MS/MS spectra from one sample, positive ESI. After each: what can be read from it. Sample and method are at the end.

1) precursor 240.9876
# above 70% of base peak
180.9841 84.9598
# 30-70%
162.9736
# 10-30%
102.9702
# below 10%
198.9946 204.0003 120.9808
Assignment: Likely inorganic or metal-containing ion. A better scan would help confirm this. Confidence 0.78. RT = 42 s

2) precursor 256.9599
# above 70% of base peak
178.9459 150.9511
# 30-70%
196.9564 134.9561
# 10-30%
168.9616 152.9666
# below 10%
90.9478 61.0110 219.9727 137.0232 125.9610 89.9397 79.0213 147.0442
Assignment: Likely inorganic or metal-containing ion. Confidence 0.80. RT = 52 s

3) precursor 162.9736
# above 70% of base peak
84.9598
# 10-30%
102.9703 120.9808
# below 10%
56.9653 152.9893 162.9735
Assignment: Likely inorganic or metal-containing ion. Confidence 0.80. RT = 58 s

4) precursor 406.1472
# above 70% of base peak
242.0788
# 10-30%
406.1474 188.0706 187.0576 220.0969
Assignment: Tentative composition C18H25NNaO8+. This ion alone may not settle the call. Confidence 0.51. RT = 64 s.
Assigned peaks: m/z 187.0576 C6H12NaO5+ | m/z 188.0706 C11H10NO2+ | m/z 220.0969 C12H14NO3+ | m/z 242.0788 C12H13NNaO3+ | m/z 406.1474 C18H25NNaO8+ precursor

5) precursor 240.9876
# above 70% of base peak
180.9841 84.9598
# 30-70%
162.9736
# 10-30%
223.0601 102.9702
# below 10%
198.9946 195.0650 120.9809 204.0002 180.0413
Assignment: Likely inorganic or metal-containing ion. Confidence 0.80. RT = 72 s

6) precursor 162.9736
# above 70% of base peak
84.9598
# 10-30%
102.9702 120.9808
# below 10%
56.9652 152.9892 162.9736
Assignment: Likely inorganic or metal-containing ion. Confidence 0.80. RT = 73 s

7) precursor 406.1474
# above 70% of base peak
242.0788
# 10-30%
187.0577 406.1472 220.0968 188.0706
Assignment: Tentative composition C18H25NNaO8+. This ion alone may not settle the call. Confidence 0.78. RT = 79 s.
Assigned peaks: m/z 187.0577 C6H12NaO5+ | m/z 188.0706 C11H10NO2+ | m/z 220.0968 C12H14NO3+ | m/z 242.0788 C12H13NNaO3+ | m/z 406.1472 C18H25NNaO8+ precursor

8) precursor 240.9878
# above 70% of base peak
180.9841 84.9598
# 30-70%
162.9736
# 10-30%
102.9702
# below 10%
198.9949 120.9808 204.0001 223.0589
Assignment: Likely inorganic or metal-containing ion. A better scan would help confirm this. Confidence 0.78. RT = 87 s

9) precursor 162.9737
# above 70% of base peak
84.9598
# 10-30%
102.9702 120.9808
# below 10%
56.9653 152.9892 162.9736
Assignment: Likely inorganic or metal-containing ion. Confidence 0.80. RT = 88 s

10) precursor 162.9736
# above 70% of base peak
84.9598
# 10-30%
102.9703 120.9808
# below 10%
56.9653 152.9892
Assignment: Likely inorganic or metal-containing ion. Confidence 0.80. RT = 103 s

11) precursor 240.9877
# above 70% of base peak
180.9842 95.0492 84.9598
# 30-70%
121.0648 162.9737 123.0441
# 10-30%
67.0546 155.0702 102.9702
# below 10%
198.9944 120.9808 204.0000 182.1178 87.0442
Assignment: Tentative composition C7H7FN2NaOS2+. Confidence 0.79. RT = 118 s.
Assigned peaks: m/z 67.0546 C5H7+ | m/z 95.0492 C6H7O+ | m/z 180.9842 C5H3FN2NaOS+ (loss of C2H4S)

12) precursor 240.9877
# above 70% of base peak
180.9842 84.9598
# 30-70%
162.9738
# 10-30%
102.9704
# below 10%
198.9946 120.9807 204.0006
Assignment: Likely inorganic or metal-containing ion. A better scan would help confirm this. Confidence 0.78. RT = 133 s

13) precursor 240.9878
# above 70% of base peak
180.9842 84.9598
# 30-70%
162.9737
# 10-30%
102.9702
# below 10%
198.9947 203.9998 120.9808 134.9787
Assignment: Likely inorganic or metal-containing ion. A better scan would help confirm this. Confidence 0.78. RT = 149 s

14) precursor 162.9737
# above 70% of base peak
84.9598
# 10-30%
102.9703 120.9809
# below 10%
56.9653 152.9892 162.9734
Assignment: Likely inorganic or metal-containing ion. Confidence 0.80. RT = 150 s

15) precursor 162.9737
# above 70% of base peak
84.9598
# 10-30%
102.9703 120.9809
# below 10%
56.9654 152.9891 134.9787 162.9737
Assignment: Likely inorganic or metal-containing ion. Confidence 0.80. RT = 165 s

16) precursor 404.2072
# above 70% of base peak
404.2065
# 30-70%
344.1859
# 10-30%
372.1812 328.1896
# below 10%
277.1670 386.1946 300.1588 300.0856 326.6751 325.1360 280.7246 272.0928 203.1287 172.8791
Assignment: Likely formula C22H29NO6 ([M+H]+, ion C22H30NO6+). Confidence 0.73. RT = 169 s.
Assigned peaks: m/z 203.1287 C10H19O4+ | m/z 272.0928 C15H14NO4+ | m/z 277.1670 C16H23NO3+• | m/z 300.1588 C18H22NO3+ | m/z 328.1896 C20H26NO3+ (loss of C2H4O3) | m/z 344.1859 C20H26NO4+ (loss of C2H4O2) | m/z 372.1812 C21H26NO5+ (loss of CH4O) | m/z 404.2065 C22H30NO6+ precursor
Structure candidates for C22H29NO6 [M+H]+, most likely first: COC1=C(C)C(=O)OC12C(=O)C(C)=C1CCCCN3C(CCCC(=O)O)CCC132 (in silico): 7% | CCCCC12C3CC4C5C(C)C(=C6OC(=O)C(CO)=C6OC)OC5(O3)C1CCN42: 4% | COC1=C(C)C(=O)OC1=C1OC2CCCN3C(C4CCC(=O)O4)CCC3C2C1C: 3% | none of these: 86%

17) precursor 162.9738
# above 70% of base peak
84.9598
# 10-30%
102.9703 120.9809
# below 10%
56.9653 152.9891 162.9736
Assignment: Likely inorganic or metal-containing ion. Confidence 0.80. RT = 180 s

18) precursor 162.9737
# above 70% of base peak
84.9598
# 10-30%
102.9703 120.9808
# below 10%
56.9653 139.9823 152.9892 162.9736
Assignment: Likely inorganic or metal-containing ion. Confidence 0.80. RT = 199 s

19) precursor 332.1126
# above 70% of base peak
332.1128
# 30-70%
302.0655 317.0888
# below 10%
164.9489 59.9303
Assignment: Likely formula C17H17NO6 ([M+H]+, ion C17H18NO6+). Confidence 0.86. RT = 414 s.
Assigned peaks: m/z 302.0655 C15H12NO6+ (loss of C2H6) | m/z 317.0888 C16H15NO6+• | m/z 332.1128 C17H18NO6+ precursor
Structure candidates for C17H17NO6 [M+H]+, most likely first: Citibrasine, COc1c(OC)c(OC)c2c(c1O)c(=O)c1cccc(O)c1n2C: 40% | Atalafoline, COc1ccc2c(=O)c3c(O)c(OC)c(O)cc3n(C)c2c1OC: 9% | 1,7-dihydroxy-2,3,4-trimethoxy-10-methylacridin-9-one, COc1c(OC)c(OC)c2c(c1O)c(=O)c1cc(O)ccc1n2C: 6% | 1,6-dihydroxy-3,4,5-trimethoxy-10-methylacridin-9-one, COc1cc(O)c2c(=O)c3ccc(O)c(OC)c3n(C)c2c1OC: 4% | none of these: 41%

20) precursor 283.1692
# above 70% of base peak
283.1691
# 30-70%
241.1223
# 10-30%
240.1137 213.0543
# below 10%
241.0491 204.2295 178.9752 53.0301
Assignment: Tentative composition C19H23O2+. Confidence 0.86. RT = 454 s.
Assigned peaks: m/z 240.1137 C16H16O2+• | m/z 241.1223 C16H17O2+ (loss of C3H6) | m/z 283.1691 C19H23O2+ precursor
Structure candidates for C19H22O2 [M+H]+, most likely first: 4-(4-methoxy-2-propylphenyl)-2-prop-2-enylphenol, C=CCc1cc(-c2ccc(OC)cc2CCC)ccc1O: 11% | none of these: 89%

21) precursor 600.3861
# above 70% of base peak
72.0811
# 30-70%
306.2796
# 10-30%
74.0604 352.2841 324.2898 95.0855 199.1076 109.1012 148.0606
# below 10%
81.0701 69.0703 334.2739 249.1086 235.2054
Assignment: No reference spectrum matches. Ranked ion formulas (unconfirmed): C30H54N3O9+ (score 0.61, explains 90%). The first would be C30H53N3O9 as [M+H]+. Under C30H54N3O9+: main product ions: 352.2841 C21H38NO3+, 334.2739 C21H36NO2+, 324.2898 C20H38NO2+, 306.2796 C20H36NO+, 249.1086 C9H17N2O6+, 235.2054 C16H27O+, 199.1076 C9H15N2O3+, 148.0606 C5H10NO4+, 109.1012 C8H13+, 95.0855 C7H11+, 81.0701 C6H9+, 74.0604 C3H8NO+, 72.0811 C4H10N+, 69.0703 C5H9+. RT = 663 s

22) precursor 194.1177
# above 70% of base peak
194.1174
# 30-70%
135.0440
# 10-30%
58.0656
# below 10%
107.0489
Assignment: Tentatively (4-carboxyphenyl)methyl-trimethylazanium, C[N+](C)(C)Cc1ccc(C(=O)O)cc1 (C11H16NO2, [M]+). Confidence 0.58. RT = 663 s.
Assigned peaks: m/z 58.0656 C3H8N+ | m/z 107.0489 C7H7O+ (loss of C4H9NO) | m/z 135.0440 C8H7O2+ (loss of C3H9N) | m/z 194.1174 C11H16NO2+ precursor
Structure candidates for C11H16NO2 [M]+, most likely first: (4-carboxyphenyl)methyl-trimethylazanium, C[N+](C)(C)Cc1ccc(C(=O)O)cc1: 58% | (3-carboxyphenyl)methyl-trimethylazanium, C[N+](C)(C)Cc1cccc(C(=O)O)c1: 6% | none of these: 36%

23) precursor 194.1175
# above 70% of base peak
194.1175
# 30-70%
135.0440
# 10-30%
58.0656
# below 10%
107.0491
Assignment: Tentatively (4-carboxyphenyl)methyl-trimethylazanium, C[N+](C)(C)Cc1ccc(C(=O)O)cc1 (C11H16NO2, [M]+). Confidence 0.58. RT = 720 s.
Assigned peaks: m/z 58.0656 C3H8N+ | m/z 107.0491 C7H7O+ (loss of C4H9NO) | m/z 135.0440 C8H7O2+ (loss of C3H9N) | m/z 194.1175 C11H16NO2+ precursor
Structure candidates for C11H16NO2 [M]+, most likely first: (4-carboxyphenyl)methyl-trimethylazanium, C[N+](C)(C)Cc1ccc(C(=O)O)cc1: 58% | (3-carboxyphenyl)methyl-trimethylazanium, C[N+](C)(C)Cc1cccc(C(=O)O)c1: 6% | none of these: 36%

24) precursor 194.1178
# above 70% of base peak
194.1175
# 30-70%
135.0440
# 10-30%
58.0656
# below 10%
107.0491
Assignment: Tentatively (4-carboxyphenyl)methyl-trimethylazanium, C[N+](C)(C)Cc1ccc(C(=O)O)cc1 (C11H16NO2, [M]+). Confidence 0.58. RT = 774 s.
Assigned peaks: m/z 58.0656 C3H8N+ | m/z 107.0491 C7H7O+ (loss of C4H9NO) | m/z 135.0440 C8H7O2+ (loss of C3H9N) | m/z 194.1175 C11H16NO2+ precursor
Structure candidates for C11H16NO2 [M]+, most likely first: (4-carboxyphenyl)methyl-trimethylazanium, C[N+](C)(C)Cc1ccc(C(=O)O)cc1: 58% | (3-carboxyphenyl)methyl-trimethylazanium, C[N+](C)(C)Cc1cccc(C(=O)O)c1: 6% | none of these: 36%

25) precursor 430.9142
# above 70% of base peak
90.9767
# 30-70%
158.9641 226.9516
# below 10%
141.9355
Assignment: Reads as salt cluster ion (C6H6O12Na7+). Confidence 0.84. RT = 1035 s

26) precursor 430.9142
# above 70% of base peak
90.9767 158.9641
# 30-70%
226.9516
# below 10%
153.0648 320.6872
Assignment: Reads as salt cluster ion (C6H6O12Na7+). Confidence 0.84. RT = 1050 s

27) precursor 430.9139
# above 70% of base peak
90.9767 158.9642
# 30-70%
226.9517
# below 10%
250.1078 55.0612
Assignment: Reads as salt cluster ion (C6H6O12Na7+). Confidence 0.84. RT = 1081 s

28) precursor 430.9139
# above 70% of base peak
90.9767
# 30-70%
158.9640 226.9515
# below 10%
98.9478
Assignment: Reads as salt cluster ion (C6H6O12Na7+). Confidence 0.84. RT = 1114 s

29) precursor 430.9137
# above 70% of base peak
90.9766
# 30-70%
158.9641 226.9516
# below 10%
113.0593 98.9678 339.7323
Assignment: Reads as salt cluster ion (C6H6O12Na7+). Confidence 0.84. RT = 1144 s

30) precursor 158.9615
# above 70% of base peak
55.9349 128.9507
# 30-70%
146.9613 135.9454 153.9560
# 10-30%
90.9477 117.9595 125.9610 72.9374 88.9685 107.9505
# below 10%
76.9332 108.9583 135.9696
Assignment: Likely inorganic or metal-containing ion. Confidence 0.80. RT = 1182 s

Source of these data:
Instrument: Q Exactive
Preparation in this study: Natural product library plates analysed by LC-MS/MS, Q Exactive, positive ionisation mode.
Material: natural product library plate
Method: Q Exactive, positive mode
Project: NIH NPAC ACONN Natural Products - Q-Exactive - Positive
